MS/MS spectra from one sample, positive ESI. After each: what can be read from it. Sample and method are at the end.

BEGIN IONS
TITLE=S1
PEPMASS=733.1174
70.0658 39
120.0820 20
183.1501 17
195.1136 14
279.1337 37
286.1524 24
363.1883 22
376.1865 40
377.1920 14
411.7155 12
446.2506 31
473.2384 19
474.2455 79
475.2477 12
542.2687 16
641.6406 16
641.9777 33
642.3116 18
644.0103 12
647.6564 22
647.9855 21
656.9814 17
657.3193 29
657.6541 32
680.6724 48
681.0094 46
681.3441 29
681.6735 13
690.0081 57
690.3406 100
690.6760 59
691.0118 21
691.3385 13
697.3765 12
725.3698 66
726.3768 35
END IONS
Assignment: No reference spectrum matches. No confident formula. Low-mass fragments fit 120.0820 C8H10N+, 70.0658 C4H8N+. Often a marker: 120.0820 (phenylalanine immonium), 70.0658 (proline immonium); isomers are possible. RT = 4.3 min

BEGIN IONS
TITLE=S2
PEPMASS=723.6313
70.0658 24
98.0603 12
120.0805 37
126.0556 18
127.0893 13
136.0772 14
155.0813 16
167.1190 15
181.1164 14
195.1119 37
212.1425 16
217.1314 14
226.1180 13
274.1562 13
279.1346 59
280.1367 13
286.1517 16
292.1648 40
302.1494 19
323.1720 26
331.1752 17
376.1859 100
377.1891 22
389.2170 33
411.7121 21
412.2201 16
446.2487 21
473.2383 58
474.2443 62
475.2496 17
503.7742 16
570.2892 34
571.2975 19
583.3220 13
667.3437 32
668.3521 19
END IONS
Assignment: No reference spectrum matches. No confident formula. Low-mass fragments fit 167.1190 C9H15N2O+, 126.0556 C6H8NO2+, 120.0805 C8H10N+, 70.0658 C4H8N+. Often a marker: 120.0805 (phenylalanine immonium), 70.0658 (proline immonium); isomers are possible. RT = 4.3 min

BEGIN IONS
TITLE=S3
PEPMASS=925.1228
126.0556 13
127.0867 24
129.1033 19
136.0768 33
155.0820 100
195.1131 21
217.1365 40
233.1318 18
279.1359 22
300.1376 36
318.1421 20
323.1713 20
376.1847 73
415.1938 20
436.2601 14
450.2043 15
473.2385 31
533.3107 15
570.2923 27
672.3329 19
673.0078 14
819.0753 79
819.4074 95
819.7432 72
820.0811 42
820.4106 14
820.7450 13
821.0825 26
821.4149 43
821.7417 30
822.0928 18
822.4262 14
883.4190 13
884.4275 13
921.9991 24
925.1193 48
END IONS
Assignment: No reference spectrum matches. No confident formula. Low-mass fragments fit 136.0768 C8H10NO+, 129.1033 C6H13N2O+, 126.0556 C6H8NO2+. Often a marker: 136.0768 (tyrosine immonium); isomers are possible. RT = 4.5 min

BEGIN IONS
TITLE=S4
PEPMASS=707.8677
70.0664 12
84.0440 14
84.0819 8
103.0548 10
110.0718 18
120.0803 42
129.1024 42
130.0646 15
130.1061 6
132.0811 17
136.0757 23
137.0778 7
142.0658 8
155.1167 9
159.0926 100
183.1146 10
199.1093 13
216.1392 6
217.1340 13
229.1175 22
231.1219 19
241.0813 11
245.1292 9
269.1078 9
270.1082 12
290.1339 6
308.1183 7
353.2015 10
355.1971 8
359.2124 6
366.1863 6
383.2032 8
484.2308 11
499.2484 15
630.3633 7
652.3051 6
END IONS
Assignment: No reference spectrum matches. No confident formula. Low-mass fragments fit 159.0926 C10H11N2+, 142.0658 C10H8N+, 132.0811 C9H10N+, 103.0548 C8H7+, 84.0819 C5H10N+, 84.0440 C4H6NO+. Often a marker: 159.0926 (tryptophan immonium); isomers are possible. RT = 4.7 min

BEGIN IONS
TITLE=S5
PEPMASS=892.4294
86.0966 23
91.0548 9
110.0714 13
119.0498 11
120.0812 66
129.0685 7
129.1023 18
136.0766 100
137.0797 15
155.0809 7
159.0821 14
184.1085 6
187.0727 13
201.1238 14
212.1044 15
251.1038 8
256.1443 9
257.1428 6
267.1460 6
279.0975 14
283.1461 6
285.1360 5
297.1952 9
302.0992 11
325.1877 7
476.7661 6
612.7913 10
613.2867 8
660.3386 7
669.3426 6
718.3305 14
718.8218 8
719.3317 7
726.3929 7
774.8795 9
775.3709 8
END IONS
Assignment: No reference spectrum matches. No confident formula. Low-mass fragments fit 136.0766 C8H10NO+, 120.0812 C8H10N+, 110.0714 C5H8N3+, 91.0548 C7H7+, 86.0966 C5H12N+. Often a marker: 136.0766 (tyrosine immonium), 120.0812 (phenylalanine immonium), 86.0966 (leucine or isoleucine immonium); isomers are possible. RT = 4.9 min

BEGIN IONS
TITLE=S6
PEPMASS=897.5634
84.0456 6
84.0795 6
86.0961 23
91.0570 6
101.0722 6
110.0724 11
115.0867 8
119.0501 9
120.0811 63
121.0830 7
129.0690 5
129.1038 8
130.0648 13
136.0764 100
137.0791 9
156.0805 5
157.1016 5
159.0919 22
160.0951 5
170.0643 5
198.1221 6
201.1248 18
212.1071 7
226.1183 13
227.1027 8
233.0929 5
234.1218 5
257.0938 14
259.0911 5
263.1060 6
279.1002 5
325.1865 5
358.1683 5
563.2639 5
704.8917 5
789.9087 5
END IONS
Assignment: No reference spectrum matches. No confident formula. Low-mass fragments fit 159.0919 C10H11N2+, 157.1016 C12H13+, 136.0764 C8H10NO+, 130.0648 C9H8N+, 120.0811 C8H10N+, 115.0867 C5H11N2O+, 86.0961 C5H12N+. Often a marker: 159.0919 (tryptophan immonium), 136.0764 (tyrosine immonium), 120.0811 (phenylalanine immonium); isomers are possible. RT = 5.5 min

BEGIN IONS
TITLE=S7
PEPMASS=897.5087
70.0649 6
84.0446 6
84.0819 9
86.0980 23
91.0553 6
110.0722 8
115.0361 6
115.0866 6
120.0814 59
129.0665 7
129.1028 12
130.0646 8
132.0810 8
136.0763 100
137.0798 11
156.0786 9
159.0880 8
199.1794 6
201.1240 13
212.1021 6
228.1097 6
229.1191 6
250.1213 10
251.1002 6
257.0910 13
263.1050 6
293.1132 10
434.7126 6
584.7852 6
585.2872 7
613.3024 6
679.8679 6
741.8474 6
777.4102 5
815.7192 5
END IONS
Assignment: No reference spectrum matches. No confident formula. Low-mass fragments fit 136.0763 C8H10NO+, 132.0810 C9H10N+, 129.1028 C6H13N2O+, 129.0665 C5H9N2O2+, 120.0814 C8H10N+, 115.0866 C5H11N2O+, 91.0553 C7H7+, 84.0819 C5H10N+, 84.0446 C4H6NO+, 70.0649 C4H8N+. Often a marker: 136.0763 (tyrosine immonium), 120.0814 (phenylalanine immonium); isomers are possible. RT = 5.5 min

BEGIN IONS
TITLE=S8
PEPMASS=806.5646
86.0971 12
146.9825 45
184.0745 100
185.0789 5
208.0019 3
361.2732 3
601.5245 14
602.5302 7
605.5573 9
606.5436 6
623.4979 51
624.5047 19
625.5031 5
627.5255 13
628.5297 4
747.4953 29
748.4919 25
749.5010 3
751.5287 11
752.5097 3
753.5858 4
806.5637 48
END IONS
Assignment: Tentative composition C44H82NNaO8P+. Class: Glycerophospholipids. RT = 7.7 min.
Peak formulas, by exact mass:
  86.0971 C5H12N+
  146.9825 C2H5NaO4P+
  606.5436 C36H73NNaO4+
  747.4953 C41H73NaO8P+ loss of C3H9N
  748.4919 C40H72NNaO8P+ loss of C4H10
  753.5858 C44H82O7P+ loss of NNaO
  806.5637 precursor

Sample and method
Source: Homo sapiens
MS platform: maXis
Material: saliva
Method: Vials
Time: time point 6
Extract: methanol
Data set: SEED - Saliva Metabolomics
Accession: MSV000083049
